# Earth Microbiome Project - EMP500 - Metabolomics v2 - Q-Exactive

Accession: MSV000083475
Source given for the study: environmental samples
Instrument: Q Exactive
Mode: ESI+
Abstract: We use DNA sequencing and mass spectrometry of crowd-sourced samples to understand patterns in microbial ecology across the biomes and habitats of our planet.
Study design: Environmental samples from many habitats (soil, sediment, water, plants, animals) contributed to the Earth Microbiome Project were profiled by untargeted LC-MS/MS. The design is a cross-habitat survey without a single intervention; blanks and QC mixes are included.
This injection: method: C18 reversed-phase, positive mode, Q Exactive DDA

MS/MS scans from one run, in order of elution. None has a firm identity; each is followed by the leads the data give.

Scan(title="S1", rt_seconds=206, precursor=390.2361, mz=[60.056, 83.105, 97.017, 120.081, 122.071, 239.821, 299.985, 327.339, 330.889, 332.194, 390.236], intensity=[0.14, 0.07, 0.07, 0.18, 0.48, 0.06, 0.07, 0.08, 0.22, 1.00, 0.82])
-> Low-mass fragments fit 122.071 C6H8N3+, 120.081 C8H10N+. Possible markers: 120.081 (phenylalanine immonium). Formula: undetermined. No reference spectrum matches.

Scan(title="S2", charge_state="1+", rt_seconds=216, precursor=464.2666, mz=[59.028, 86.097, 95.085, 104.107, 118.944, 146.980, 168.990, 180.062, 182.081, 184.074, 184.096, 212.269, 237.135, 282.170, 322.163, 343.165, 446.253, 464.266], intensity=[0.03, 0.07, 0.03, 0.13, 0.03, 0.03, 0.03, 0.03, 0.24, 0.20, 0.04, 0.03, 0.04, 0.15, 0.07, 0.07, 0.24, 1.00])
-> Low-mass fragments fit 104.107 C5H14NO+, 95.085 C7H11+, 86.097 C5H12N+. Possible markers: 104.107 (choline). Formula: undetermined. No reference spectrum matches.

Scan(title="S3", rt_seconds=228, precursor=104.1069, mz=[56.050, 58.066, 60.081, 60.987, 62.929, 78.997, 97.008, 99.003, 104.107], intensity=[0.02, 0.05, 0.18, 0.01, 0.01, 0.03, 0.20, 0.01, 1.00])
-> Mass differences fit C2H6O to 58.066. Ion formula C5H14NO+; adduct and structure open. (p = 1.00)

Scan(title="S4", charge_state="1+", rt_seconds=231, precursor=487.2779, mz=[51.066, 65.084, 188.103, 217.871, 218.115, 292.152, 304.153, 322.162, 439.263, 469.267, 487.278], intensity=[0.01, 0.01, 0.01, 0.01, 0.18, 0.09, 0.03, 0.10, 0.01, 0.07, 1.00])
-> Mass differences fit H2O to 469.267. Likely formula C25H40N2O6 ([M+Na]+, ion C25H40N2NaO6+). This ion alone may not settle the call. (p = 0.79)

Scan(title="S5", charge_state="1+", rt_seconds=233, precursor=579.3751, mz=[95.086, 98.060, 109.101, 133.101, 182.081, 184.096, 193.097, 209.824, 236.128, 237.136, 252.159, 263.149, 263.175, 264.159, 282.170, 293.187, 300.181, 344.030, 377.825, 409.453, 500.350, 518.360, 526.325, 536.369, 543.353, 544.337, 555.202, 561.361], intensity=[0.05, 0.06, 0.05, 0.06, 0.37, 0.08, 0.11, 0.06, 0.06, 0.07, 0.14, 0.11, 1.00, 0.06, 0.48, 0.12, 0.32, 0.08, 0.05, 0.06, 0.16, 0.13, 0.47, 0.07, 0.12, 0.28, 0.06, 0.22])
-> Mass differences fit H2O + NH3 to 544.337. Fragments: 282.170 C15H24NO4+, 263.175 C15H23N2O2+. Likely formula C30H50N4O7 ([M+H]+, ion C30H51N4O7+). (p = 0.83)

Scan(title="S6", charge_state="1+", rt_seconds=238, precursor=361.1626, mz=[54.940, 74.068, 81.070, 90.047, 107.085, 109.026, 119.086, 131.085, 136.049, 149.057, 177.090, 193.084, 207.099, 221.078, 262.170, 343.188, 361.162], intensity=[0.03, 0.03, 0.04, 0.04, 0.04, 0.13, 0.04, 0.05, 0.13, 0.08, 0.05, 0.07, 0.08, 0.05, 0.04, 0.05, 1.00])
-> Tentative composition C18H26NaO6+. A better scan would help confirm this. (p = 0.81).
Possible structures for C18H26O6 [M+Na]+ (probability): O=C(O)CC1CCC2(CC1)OOC1(OO2)C2CC3CC(C2)CC1C3 (0.10); not listed (0.90)

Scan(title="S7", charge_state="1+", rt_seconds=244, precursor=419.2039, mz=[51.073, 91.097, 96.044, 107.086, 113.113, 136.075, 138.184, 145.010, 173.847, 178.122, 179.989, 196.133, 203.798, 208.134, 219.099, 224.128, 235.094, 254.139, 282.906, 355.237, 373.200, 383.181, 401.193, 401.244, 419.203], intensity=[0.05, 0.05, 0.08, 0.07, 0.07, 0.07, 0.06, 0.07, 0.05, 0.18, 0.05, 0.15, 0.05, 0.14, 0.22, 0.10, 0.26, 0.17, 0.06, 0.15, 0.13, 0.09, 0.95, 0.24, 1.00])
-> Mass differences fit H2O to 401.193, CH2O2 to 373.200. Tentative composition C21H32NaO7+. This ion alone may not settle the call. (p = 0.83)

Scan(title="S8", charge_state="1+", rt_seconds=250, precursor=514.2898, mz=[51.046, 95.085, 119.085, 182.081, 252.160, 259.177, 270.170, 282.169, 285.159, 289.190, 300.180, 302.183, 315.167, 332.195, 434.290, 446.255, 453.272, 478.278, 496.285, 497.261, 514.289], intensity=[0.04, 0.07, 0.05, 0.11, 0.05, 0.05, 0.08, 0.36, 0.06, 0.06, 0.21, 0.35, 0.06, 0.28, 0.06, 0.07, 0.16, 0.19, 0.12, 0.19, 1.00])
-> Low-mass fragments fit 119.085 C9H11+, 95.085 C7H11+. Formula: undetermined. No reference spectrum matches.
